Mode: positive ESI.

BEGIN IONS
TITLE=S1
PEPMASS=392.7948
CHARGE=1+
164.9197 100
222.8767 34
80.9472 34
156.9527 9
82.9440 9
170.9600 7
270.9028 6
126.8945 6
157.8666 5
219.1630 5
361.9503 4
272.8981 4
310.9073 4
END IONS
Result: Likely inorganic or metal-containing ion. RT = 36 s

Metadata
Source given for the study: environmental samples
Instrument: Q Exactive
Material: deep seawater dissolved organic matter
Setting: California Current Ecosystem, deep water (>500 m)
Title: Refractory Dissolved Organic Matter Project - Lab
